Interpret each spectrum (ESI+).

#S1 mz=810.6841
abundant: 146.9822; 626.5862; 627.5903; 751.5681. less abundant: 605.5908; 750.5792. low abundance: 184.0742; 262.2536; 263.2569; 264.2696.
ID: Tentative composition C48H92NO8+. Much of the strong signal is not assigned to this ion. RT 1417 s.

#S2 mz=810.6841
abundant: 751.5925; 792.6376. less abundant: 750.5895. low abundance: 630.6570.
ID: Tentative composition C48H92NO8+. This scan alone may not settle the call. Much of the strong signal is not assigned to this ion. RT 1417 s.

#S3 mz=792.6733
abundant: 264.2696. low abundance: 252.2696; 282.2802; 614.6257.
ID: Likely the lipid HexCer 42:2;O2 (C48H91NO8, [M+H-H2O]+). RT 1418 s.
Peak assignments: 252.2696: C17H34N+; 264.2696: C18H34N+; 282.2802: C18H36NO+; 614.6257: C42H80NO+ (loss of C6H10O6)

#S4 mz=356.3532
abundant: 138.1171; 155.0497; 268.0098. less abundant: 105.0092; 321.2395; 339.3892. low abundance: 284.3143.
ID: Tentative composition C22H46NO2+. Much of the strong signal is not assigned to this ion. RT 1418 s.

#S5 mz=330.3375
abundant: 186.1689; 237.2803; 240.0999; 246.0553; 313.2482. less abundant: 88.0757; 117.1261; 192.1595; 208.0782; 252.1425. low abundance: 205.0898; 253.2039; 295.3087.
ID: Tentative composition C20H44NO2+. This scan alone may not settle the call. Much of the strong signal is not assigned to this ion. RT 1419 s.

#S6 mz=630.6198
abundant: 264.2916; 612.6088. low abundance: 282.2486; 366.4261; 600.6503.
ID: Composition C42H80NO2+; not identified further. This scan alone may not settle the call. Much of the strong signal is not assigned to this ion. RT 1420 s.

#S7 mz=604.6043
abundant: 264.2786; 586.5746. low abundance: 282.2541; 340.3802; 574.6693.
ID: Composition C40H78NO2+; not identified further. This scan alone may not settle the call. RT 1423 s.

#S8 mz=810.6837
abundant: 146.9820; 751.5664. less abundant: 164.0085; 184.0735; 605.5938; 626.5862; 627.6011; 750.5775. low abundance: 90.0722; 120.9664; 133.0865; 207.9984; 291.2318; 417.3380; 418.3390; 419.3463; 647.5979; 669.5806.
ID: Tentative composition C48H92NO8+. This scan alone may not settle the call. RT 1425 s.

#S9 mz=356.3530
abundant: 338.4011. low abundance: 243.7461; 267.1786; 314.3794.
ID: Composition C22H46NO2+; not identified further. Much of the strong signal is not assigned to this ion. RT 1427 s.

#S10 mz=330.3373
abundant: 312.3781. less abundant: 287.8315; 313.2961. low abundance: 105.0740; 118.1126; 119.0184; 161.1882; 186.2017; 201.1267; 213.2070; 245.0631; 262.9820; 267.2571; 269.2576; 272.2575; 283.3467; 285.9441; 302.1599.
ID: Tentative composition C20H44NO2+. Much of the strong signal is not assigned to this ion. RT 1429 s.

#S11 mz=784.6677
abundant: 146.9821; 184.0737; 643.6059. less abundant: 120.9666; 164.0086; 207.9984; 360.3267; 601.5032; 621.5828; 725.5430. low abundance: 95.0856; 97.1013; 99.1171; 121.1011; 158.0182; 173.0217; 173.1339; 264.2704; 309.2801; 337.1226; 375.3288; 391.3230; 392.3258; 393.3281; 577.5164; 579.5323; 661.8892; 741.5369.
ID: By mass alone: 121.1011 C9H13+, 99.1171 C7H15+, 97.1013 C7H13+, 95.0856 C7H11+. Formula: undetermined. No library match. RT 1430 s.

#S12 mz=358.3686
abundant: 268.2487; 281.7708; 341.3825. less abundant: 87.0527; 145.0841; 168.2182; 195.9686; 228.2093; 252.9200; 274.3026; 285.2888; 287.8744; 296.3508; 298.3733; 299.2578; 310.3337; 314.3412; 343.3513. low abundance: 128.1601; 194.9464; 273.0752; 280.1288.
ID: Tentative composition C22H48NO2+. RT 1431 s.

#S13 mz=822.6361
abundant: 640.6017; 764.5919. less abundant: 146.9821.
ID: Tentative composition C46H90NNaO7P+. Likely class: Glycerophospholipids. This scan alone may not settle the call. RT 1437 s.
Peak assignments: 146.9821: C2H5NaO4P+; 764.5919: C43H84NNaO6P+ (loss of C3H6O)

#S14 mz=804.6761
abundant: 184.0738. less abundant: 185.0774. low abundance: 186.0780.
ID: Likely the lipid PC O-38:1 (C46H92NO7P, [M+H]+). What was isolated is the M+2 isotope of that ion. RT 1443 s.

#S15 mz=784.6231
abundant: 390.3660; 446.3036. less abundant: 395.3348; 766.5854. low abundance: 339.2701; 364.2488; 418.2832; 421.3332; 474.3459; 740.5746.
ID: Tentative composition C45H87NO7P+. This scan alone may not settle the call. RT 1445 s.

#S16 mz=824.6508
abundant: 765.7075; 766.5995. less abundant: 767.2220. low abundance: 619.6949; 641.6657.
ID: Tentative composition C46H92NNaO7P+. This ion alone may not settle the call. Much of the strong signal is not assigned to this ion. RT 1446 s.

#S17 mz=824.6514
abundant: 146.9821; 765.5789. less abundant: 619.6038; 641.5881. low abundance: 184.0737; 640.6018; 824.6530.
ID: Tentative composition C46H92NNaO7P+. RT 1447 s.
Peak assignments: 146.9821: C2H5NaO4P+; 765.5789: C43H83NaO7P+ (loss of C3H9N); 824.6530: precursor

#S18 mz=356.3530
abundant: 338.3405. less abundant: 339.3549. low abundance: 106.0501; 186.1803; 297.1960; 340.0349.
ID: Tentative composition C22H46NO2+. RT 1447 s.

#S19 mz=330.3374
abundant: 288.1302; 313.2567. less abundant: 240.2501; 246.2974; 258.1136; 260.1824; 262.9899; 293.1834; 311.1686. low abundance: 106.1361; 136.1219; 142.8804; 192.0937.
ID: Tentative composition C20H44NO2+. Much of the strong signal is not assigned to this ion. RT 1449 s.

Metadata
Organism or sample type: Homo sapiens
Instrument: LTQ Orbitrap Velos
Preparation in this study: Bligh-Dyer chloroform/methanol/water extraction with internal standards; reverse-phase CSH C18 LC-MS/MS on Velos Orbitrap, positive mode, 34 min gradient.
Treatment: viral protein NSP4 plasmid
Time: 48 h
Material: cells
Strain: HEK293T
Project: A global lipid map reveals host dependency factors conserved across SARS-CoV-2 variants
